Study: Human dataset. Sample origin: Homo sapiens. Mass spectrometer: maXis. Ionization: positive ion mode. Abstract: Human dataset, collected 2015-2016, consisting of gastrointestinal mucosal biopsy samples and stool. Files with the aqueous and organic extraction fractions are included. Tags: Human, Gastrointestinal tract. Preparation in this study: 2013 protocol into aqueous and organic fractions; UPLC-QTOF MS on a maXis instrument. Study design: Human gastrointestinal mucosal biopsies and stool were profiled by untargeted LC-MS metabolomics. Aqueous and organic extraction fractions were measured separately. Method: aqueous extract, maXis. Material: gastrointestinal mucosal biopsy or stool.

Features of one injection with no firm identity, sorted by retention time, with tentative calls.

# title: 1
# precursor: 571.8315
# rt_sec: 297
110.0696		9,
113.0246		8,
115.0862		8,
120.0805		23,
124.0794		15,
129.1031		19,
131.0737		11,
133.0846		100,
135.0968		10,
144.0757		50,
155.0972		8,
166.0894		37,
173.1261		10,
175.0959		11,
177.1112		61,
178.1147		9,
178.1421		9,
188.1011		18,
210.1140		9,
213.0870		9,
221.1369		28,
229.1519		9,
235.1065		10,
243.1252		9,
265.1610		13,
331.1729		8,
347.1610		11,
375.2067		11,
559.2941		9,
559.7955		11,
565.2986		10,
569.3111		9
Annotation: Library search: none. No confident formula. Small ions: 129.1031 C6H13N2O+, 120.0805 C8H10N+, 115.0862 C5H11N2O+. Commonly read as 120.0805 (phenylalanine immonium), though other structures fit.

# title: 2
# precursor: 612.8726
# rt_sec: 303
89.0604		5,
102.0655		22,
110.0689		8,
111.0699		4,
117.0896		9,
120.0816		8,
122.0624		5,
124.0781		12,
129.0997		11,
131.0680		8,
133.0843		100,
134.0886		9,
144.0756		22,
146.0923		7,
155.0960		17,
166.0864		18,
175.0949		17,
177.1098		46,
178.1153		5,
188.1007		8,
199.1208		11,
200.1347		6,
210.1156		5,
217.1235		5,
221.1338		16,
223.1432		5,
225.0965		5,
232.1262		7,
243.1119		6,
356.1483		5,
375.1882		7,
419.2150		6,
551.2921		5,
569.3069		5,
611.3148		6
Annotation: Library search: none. No confident formula. Small ions: 144.0756 C5H10N3O2+, 120.0816 C8H10N+.

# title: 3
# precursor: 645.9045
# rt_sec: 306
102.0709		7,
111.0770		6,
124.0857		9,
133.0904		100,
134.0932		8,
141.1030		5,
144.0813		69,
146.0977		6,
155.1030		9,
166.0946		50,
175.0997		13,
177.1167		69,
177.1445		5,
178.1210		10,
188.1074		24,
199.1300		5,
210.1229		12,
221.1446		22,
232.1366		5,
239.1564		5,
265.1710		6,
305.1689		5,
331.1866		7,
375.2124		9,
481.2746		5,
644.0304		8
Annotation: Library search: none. No confident formula. Small ions: 144.0813 C10H10N+, 141.1030 C7H13N2O+.
